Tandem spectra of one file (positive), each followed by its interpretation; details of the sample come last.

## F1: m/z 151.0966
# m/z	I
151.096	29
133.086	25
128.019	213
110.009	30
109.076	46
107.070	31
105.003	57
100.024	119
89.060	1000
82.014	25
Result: [M+H]+ of C6H14O4, probably Triethylene glycol, OCCOCCOCCO. Likely class: Organooxygen compounds. Retention 1.2 min.
Assigned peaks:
  89.060: C4H9O2+ from *CCOCCO
  151.096: precursor
Possible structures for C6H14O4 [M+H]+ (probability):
  Triethylene glycol, OCCOCCOCCO (0.80)
  none of these (0.20)

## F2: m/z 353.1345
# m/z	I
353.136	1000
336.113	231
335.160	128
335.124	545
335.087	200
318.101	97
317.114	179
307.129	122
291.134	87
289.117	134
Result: Tentative composition C16H21N2O7+. Retention 1.2 min.
Assigned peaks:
  291.134: C15H19N2O4+
  307.129: C15H19N2O5+
  317.114: C16H17N2O5+
  335.124: C16H19N2O6+
  353.136: precursor

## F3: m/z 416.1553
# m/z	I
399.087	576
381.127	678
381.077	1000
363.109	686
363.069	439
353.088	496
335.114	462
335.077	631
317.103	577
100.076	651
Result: Ion formula C18H26NO10+; adduct and structure open. Retention 1.3 min.
Assigned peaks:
  317.103: C17H17O6+
  335.077: C16H15O8+
  335.114: C17H19O7+

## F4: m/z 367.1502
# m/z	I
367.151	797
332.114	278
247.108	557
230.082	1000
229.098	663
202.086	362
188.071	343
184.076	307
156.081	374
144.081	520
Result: Mass differences fit H2O + NH3 to 332.114. Formula candidates: C17H23N2O7+, score 0.90. The first would be C17H22N2O7 as [M+H]+. Assuming C17H23N2O7+: main product ions: 332.114 C17H18NO6+, 247.108 C13H15N2O3+, 230.082 C13H12NO3+, 229.098 C13H13N2O2+, 202.086 C12H12NO2+, 188.071 C11H10NO2+, 184.076 C12H10NO+, 156.081 C11H10N+, 144.081 C10H10N+. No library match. Retention 1.3 min.

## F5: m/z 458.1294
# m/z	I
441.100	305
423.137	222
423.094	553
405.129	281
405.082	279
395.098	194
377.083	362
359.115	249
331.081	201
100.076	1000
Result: Low-mass fragments fit 100.076 C5H10NO+. No formula scored well. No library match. Retention 1.4 min.

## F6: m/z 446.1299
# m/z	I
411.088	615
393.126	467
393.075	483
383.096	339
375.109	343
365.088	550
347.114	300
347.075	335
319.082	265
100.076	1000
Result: Tentative composition C18H24NO12+. Retention 1.5 min.

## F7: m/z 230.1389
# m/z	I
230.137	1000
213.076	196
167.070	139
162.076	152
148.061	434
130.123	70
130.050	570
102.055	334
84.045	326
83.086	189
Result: Mass differences fit C5H8 to 162.076. Low-mass fragments fit 162.076 C6H12NO4+, 148.061 C5H10NO4+, 130.123 C7H16NO+, 130.050 C5H8NO3+, 102.055 C4H8NO2+, 84.045 C4H6NO+, 83.086 C6H11+. No formula scored well. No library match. Retention 1.5 min.

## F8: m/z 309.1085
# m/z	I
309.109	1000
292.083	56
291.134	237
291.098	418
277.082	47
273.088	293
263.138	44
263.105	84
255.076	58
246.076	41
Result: C14H17N2O6+; most likely C14H16N2O6 as [M+H]+. No structure assigned. Retention 1.5 min.
Assigned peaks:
  246.076: C13H12NO4+
  255.076: C14H11N2O3+
  273.088: C14H13N2O4+
  277.082: C13H13N2O5+
  291.098: C14H15N2O5+
  292.083: C14H14NO6+
  309.109: precursor

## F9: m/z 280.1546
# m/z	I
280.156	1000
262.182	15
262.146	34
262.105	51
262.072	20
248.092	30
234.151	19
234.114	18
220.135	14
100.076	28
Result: Tentative composition C15H22NO4+. Retention 1.5 min.

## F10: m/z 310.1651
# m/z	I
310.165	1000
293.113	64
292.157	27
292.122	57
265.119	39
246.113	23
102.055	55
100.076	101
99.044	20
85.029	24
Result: Tentative composition C16H24NO5+. Retention 1.5 min.
Assigned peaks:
  85.029: C4H5O2+
  99.044: C5H7O2+
  100.076: C5H10NO+
  102.055: C4H8NO2+
  246.113: C14H16NO3+
  310.165: precursor

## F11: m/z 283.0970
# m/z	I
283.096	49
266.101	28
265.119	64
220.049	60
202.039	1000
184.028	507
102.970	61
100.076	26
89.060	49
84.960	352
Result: Probably not a sample metabolite as such: calcium adduct ion, CaC11H19N2O4+. Retention 1.6 min.

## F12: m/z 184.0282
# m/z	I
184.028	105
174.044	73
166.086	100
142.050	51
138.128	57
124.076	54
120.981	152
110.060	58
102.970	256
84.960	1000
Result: Likely inorganic or metal-containing ion. This scan alone may not settle the call. Retention 1.6 min.

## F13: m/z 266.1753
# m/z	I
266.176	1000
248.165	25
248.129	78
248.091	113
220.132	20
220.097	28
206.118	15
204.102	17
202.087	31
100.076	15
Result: Ion formula C15H24NO3+; adduct and structure open. Retention 1.7 min.

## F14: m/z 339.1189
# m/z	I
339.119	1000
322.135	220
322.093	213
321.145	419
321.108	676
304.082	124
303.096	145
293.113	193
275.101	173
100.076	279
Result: C15H19N2O7+; most likely C15H18N2O7 as [M+H]+. No structure assigned. Retention 1.7 min.
Assigned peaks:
  100.076: C5H10NO+
  293.113: C14H17N2O5+
  304.082: C15H14NO6+
  321.108: C15H17N2O6+
  322.093: C15H16NO7+
  339.119: precursor

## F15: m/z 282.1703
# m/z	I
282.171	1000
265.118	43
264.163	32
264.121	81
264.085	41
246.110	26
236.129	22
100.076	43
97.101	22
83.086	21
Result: Tentative composition C15H24NO4+. Retention 1.7 min.

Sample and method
Source given for the study: environmental samples
Instrument: Q Exactive
Preparation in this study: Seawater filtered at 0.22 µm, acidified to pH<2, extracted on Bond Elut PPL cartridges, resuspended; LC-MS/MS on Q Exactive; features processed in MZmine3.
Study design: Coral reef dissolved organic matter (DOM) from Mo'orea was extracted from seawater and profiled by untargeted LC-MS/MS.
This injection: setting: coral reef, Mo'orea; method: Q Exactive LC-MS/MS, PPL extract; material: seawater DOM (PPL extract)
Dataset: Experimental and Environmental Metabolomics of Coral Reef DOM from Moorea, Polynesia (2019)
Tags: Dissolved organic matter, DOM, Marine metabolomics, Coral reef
